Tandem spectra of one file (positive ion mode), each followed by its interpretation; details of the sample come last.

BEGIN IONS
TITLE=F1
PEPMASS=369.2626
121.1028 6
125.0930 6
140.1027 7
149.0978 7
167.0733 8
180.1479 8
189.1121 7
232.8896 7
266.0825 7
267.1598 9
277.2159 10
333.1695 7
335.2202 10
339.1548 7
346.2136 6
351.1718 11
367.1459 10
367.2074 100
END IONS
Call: Ion formula probably C21H37O5+. Much of the strong signal is not assigned to this ion. RT 236 s.

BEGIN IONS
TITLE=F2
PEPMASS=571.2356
97.0671 9
109.0994 12 C8H13+
137.0943 23 C9H13O+
153.0567 15
161.0966 28 C11H13O+
165.0912 56 C10H13O2+
185.0825 14
189.0887 13 C12H13O2+
199.1314 9 C11H19O3+
207.1004 100 C12H15O3+
225.1120 47 C12H17O4+
275.0849 12
327.1348 13
339.1130 9
345.0898 12
351.2229 12
365.1363 33
387.1629 21 C18H27O9+ loss of C9H12O4
END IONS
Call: Ion C27H39O13+, likely [M+H]+ of C27H38O13; structure open. A better scan would help confirm this. RT 216 s.

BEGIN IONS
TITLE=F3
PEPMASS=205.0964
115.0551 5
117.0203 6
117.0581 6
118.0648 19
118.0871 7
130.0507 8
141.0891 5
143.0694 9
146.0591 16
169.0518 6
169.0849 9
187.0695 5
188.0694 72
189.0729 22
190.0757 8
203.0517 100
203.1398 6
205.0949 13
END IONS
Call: Ion formula probably C11H13N2O2+. Much of the strong signal is not assigned to this ion. RT 20 s.

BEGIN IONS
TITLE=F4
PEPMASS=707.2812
131.0853 14 C10H11+
133.1003 10 C10H13+
177.0910 15 C11H13O2+
193.1232 11 C12H17O2+
205.1577 9 C14H21O+
249.1281 8 C18H17O+
297.1520 7 C12H25O8+
351.2143 8
363.1862 10
365.1353 100
366.1372 25
367.1364 18
367.2011 7
395.2026 11
513.3057 7 C36H42NaO+ loss of C4H2O9
513.7993 7
594.4088 8
613.2709 8
END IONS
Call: Ion formula probably C40H44NaO10+. Another ion of the same compound would help confirm this. RT 266 s.

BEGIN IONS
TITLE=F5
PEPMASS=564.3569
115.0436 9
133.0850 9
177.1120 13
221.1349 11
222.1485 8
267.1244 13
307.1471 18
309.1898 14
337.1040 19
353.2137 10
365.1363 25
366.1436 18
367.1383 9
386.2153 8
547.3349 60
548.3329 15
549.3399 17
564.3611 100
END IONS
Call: Ion formula probably C24H54NO13+. A better scan would help confirm this. RT 169 s.

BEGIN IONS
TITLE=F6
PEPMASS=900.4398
129.0677 53 C10H9+
131.0857 41 C10H11+
141.0692 38 C11H9+
155.0699 100 C8H11O3+
173.0803 53 C8H13O4+
177.0869 41
187.1117 44 C13H15O+
219.1364 46 C14H19O2+
323.1682 32 C14H27O8+
323.7081 33
338.2912 35
415.2300 32 C21H35O8+
575.6982 34
649.3087 33 C30H49O15+
777.3494 43
817.3622 37 C35H61O21+ loss of C5H9N
865.4012 47 C40H65O20+ loss of H2O + NH3
900.4418 100 C40H70NO21+ precursor
END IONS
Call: Ion formula probably C40H70NO21+. A better scan would help confirm this. RT 277 s.

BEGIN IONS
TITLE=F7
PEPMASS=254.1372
97.0279 6 C5H5O2+ loss of C8H15NO2
97.0623 6
98.0391 8
98.0666 6
105.0338 24 C7H5O+ loss of C6H15NO3
115.0751 100 C6H11O2+ loss of C7H9NO2
116.0330 6
135.1169 7 C10H15+ loss of C3H5NO4
161.1267 7
163.0752 94 C10H11O2+ loss of C3H9NO2
165.1591 6
182.1251 6
209.0601 7
224.0995 7
236.0971 13
237.1126 6 C13H17O4+ loss of NH3
245.1022 7
252.1578 10
END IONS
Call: Ion formula probably C13H20NO4+. Another ion of the same compound would help confirm this. RT 254 s.

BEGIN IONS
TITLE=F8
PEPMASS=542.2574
103.0540 10 C8H7+
119.0485 5 C8H7O+
122.0356 5
133.0622 8 C9H9O+
137.0592 50 C8H9O2+
138.0617 9
163.0751 12 C10H11O2+
189.0873 8
193.0817 5
219.1088 5
267.1541 5
295.1303 30 C19H19O3+
297.1634 5 C23H21+
327.1592 100
328.1621 27
345.1695 43
346.1723 8
347.1567 5
END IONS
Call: Composition C26H40NO11+; not identified further. Likely class: Lignan glycosides. RT 175 s.

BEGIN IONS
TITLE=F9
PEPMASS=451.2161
101.0581 17 C5H9O2+
111.0470 15
155.0720 18
173.0770 27
199.0417 11 C5H11O8+
217.1052 100 C10H17O5+
218.1096 23
249.1426 12
253.1799 15 C15H25O3+ loss of C5H10O8
259.1685 14 C17H23O2+ loss of C3H12O9
261.1316 15 C12H21O6+ loss of C8H14O5
262.1439 13
345.1483 15
389.1770 19 C18H29O9+ loss of C2H6O2
403.6620 10
433.2064 33 C20H33O10+ loss of H2O
434.2069 16
449.2175 12
END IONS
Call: Ion C20H35O11+, likely [M+H]+ of C20H34O11; structure open. Likely class: Carboxylic acids and derivatives. A better scan would help confirm this. RT 205 s.
Ranked candidates for C20H34O11 [M+H]+: 0.06 O=C(O)CCCCC(=O)OCCOCCOC(=O)CCCCC(=O)OCCOCCO (in silico); 0.05 O=C(CCCCC(=O)OCCOCCOC(=O)CCCCC(=O)OCCO)OCCO (in silico); 0.89 something else

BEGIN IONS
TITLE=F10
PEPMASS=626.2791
107.0486 45 C7H7O+
133.0643 24 C9H9O+
149.0602 13 C9H9O2+
167.0686 12 C9H11O3+
191.1142 13
283.1503 20 C15H23O5+
284.1558 11
295.1010 12 C11H19O9+
297.1449 28 C19H21O3+
298.1540 14
307.1500 9
315.1574 100 C19H23O4+
316.1632 21
317.1644 9
339.1747 9
357.1720 11 C14H29O10+
365.1323 21
450.5367 10
END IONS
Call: Ion formula probably C30H44NO13+. RT 186 s.

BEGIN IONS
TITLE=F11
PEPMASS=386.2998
97.1024 8 C7H13+
113.0696 15 C5H9N2O+
114.0544 11 C5H8NO2+
115.0863 15 C5H11N2O+
159.0749 86 C6H11N2O3+
181.1232 8 C11H17O2+
201.1470 10 C11H21O3+ loss of C9H19N3O
211.2049 24 C14H27O+ loss of C6H13N3O3
227.1310 8
252.1466 8
263.1976 11
264.1985 9
290.1443 8
297.1863 8
351.2630 11 C20H35N2O3+ loss of H2O + NH3
369.2728 100 C20H37N2O4+ loss of NH3
370.2730 25
371.2408 32
END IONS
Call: Ion C20H40N3O4+, likely [M+H]+ of C20H39N3O4; structure open. Likely class: Carboxylic acids and derivatives. RT 331 s.

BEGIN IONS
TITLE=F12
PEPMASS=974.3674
133.0464 11
185.0801 52 C9H13O4+
194.0553 15
209.0780 20 C11H13O4+
226.1670 9
227.0911 15 C11H15O5+
281.0983 18 C14H17O6+
295.1028 9 C11H19O9+
317.1234 42 C14H21O8+
319.1245 17
347.1349 24
348.1352 10 C25H18NO+
422.0820 13
496.2029 82
497.2057 20
501.1578 100
737.2302 13 C27H45O23+
737.7475 18
END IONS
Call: Ion C40H64NO26+, likely [2M+NH4]+ of C20H30O13; structure open. Another ion of the same compound would help confirm this. RT 135 s.

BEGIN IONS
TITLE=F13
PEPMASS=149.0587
105.0348 45 C7H5O+ loss of C2H4O
107.0421 10
121.0276 25 C7H5O2+ loss of C2H4
131.9258 12
132.0012 9
149.0593 100 C9H9O2+ precursor
END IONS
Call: Ion formula probably C9H9O2+. RT 375 s.
Ranked candidates for C9H8O2 [M+H]+: 0.30 Vinyl benzoate, C=COC(=O)c1ccccc1; 0.70 something else

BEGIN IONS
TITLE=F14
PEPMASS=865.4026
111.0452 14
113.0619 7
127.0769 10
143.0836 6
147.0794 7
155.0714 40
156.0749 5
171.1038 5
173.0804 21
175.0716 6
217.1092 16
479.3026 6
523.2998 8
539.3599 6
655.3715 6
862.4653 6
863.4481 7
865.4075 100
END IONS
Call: Composition C40H65O20+; not identified further. Another ion of the same compound would help confirm this. RT 317 s.

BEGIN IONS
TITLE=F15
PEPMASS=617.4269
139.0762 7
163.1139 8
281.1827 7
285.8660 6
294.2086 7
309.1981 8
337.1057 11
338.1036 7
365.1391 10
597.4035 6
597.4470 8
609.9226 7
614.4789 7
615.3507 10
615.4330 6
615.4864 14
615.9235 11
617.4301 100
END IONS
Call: Ion formula probably C33H61O10+. Another ion of the same compound would help confirm this. RT 387 s.

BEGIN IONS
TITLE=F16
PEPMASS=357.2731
95.0845 4 C7H11+
101.0700 4 C4H9N2O+
105.0322 37 C7H5O+
109.1000 8 C8H13+
129.0653 16 C5H9N2O2+
130.0493 31 C5H8NO3+
131.0503 7
147.0765 12 C5H11N2O3+
151.1049 4
163.0741 100 C10H11O2+ loss of C9H26N2O2
211.2047 6 C14H27O+ loss of C5H10N2O3
228.2305 4 C14H30NO+ loss of C5H7NO3
245.2223 4
263.2361 7 C18H31O+ loss of CH6N2O3
321.2377 6
338.2804 5
355.2812 9
357.2690 5 C19H37N2O4+ precursor
END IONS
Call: Tentatively Gln-C14:0, CCCCCCCCCCCCCC(=O)NC(CCC(N)=O)C(=O)O or a related isomer (C19H36N2O4, [M+H]+). A better scan would help confirm this. RT 335 s.
Ranked candidates for C19H36N2O4 [M+H]+: 0.15 Gln-C14:0, CCCCCCCCCCCCCC(=O)NC(CCC(N)=O)C(=O)O; 0.03 5-amino-5-oxo-4-(tetradecanoylamino)pentanoic acid, CCCCCCCCCCCCCC(=O)NC(CCC(=O)O)C(N)=O; 0.82 something else

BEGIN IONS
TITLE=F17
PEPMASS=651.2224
125.0929 5 C6H14NaO+
138.1212 5
151.0632 4
201.0943 4
206.0869 4
227.0886 5
337.1037 100
338.1051 18
339.1100 8
354.8450 4
359.1385 5
365.1282 10
370.2129 4
385.0322 4
389.9829 5
403.0188 4
411.2584 4
630.3290 4
END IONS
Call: Ion formula probably C36H36NaO10+. RT 44 s.

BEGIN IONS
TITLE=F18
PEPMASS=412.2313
101.0591 4
105.0324 21 C7H5O+
107.0852 3
111.0422 2
119.0842 4
123.0419 4 C7H7O2+
129.0551 4
177.0907 100 C11H13O2+
178.0930 15
195.0994 4 C11H15O3+
201.1112 13 C10H17O4+
202.1161 2
273.1686 20 C14H25O5+ loss of C7H9NO2
274.1698 3
377.1969 11 C21H29O6+ loss of H2O + NH3
395.2082 4
409.2554 2
END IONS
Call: Ion C21H34NO7+, likely [M+NH4]+ of C21H30O7; structure open. RT 315 s.

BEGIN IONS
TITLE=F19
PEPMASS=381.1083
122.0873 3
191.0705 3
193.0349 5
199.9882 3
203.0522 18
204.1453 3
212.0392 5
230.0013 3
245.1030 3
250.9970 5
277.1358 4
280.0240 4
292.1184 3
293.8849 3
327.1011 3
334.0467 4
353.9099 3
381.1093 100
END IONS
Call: Ion formula probably C20H22KO5+. Another ion of the same compound would help confirm this. RT 13 s.

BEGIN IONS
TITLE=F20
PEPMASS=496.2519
107.0489 57 C7H7O+
108.0537 15
133.0644 23 C9H9O+
137.0587 10 C8H9O2+
145.0641 10 C10H9O+
161.0945 11 C11H13O+
181.0487 12 C9H9O4+
187.1112 23 C13H15O+
205.1196 12 C13H17O2+
265.1415 11 C15H21O4+
281.1527 100
282.1558 24
283.1531 10 C15H23O5+
299.1627 38 C19H23O3+ loss of C6H15NO6
317.1760 31
318.1779 18
337.1098 22
338.1060 12
END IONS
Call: Ion formula probably C25H38NO9+. RT 186 s.

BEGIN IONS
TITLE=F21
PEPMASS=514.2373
147.0536 11 C8H7N2O+
155.0695 20 C8H11O3+
175.0465 12
217.1067 25 C10H17O5+
219.0761 35 C11H11N2O3+
248.0906 7 C13H14NO4+
281.1105 58 C13H17N2O5+
323.1651 15
391.1469 18
427.1166 9
435.1737 10 C21H27N2O8+ loss of C2H9NO2
462.2652 13
497.2103 100 C23H33N2O10+ loss of NH3
498.2201 26
498.3024 9
499.2178 12
511.2898 8
514.2377 14 C23H36N3O10+ precursor
END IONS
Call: Ion C23H36N3O10+, likely [M+NH4]+ of C23H32N2O10; structure open. A better scan would help confirm this. RT 237 s.

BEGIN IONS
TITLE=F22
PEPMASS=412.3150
91.0490 10 C2H7N2O2+
115.0885 10
121.1007 9 C9H13+
126.0644 10 C5H8N3O+
135.1121 9 C5H15N2O2+
140.0133 9
145.0976 12 C6H13N2O2+
159.0751 38 C6H11N2O3+
175.1109 10 C12H15O+
237.2179 19 C16H29O+ loss of C6H13N3O3
268.1979 10 C14H26N3O2+ loss of C8H16O2
290.1612 10
295.1881 10 C17H27O4+ loss of C5H15N3
351.2554 10
377.2698 12
392.2861 10
395.2881 100 C22H39N2O4+ loss of NH3
396.2916 27
END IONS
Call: Ion formula probably C22H42N3O4+. A better scan would help confirm this. RT 349 s.

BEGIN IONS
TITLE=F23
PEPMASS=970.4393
105.0745 9
107.0482 43 C7H7O+
133.0647 19 C9H9O+
180.0732 9
267.0823 8 C13H15O6+
297.1490 15 C19H21O3+
315.1570 100 C19H23O4+
316.1628 50
333.0752 8 C20H13O5+
393.2448 8
416.1639 8
494.1601 8
494.2364 58
495.2378 23
496.2397 13
499.1912 64
500.1967 15
520.6721 9
END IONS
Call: Tentatively O=C(CCc1ccc(O)cc1)CC(CCc1ccc(O)cc1)OC1OC(CO)C(O)C(O)C1O or a related isomer (C25H32O9, [2M+NH4]+). Another ion of the same compound would help confirm this. RT 190 s.

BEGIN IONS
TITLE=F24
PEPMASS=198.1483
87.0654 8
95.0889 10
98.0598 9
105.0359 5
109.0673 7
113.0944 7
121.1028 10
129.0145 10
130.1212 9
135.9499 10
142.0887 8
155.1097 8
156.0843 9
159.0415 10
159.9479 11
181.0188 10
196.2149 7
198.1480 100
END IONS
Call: Ion formula probably C11H20NO2+. A better scan would help confirm this. RT 218 s.

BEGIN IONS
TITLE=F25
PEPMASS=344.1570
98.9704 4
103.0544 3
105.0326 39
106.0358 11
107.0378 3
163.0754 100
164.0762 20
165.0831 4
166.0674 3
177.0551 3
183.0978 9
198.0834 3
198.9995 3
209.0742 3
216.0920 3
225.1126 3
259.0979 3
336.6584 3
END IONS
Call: Tentatively Di(propylene glycol) dibenzoate, CC(COCC(C)OC(=O)c1ccccc1)OC(=O)c1ccccc1 (C20H22O5, [M+H]+). The selected precursor is its M+1 isotope peak. RT 34 s.

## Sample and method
Organism or sample type: Homo sapiens
Mass spectrometer: maXis
Material: skin swab
Dataset: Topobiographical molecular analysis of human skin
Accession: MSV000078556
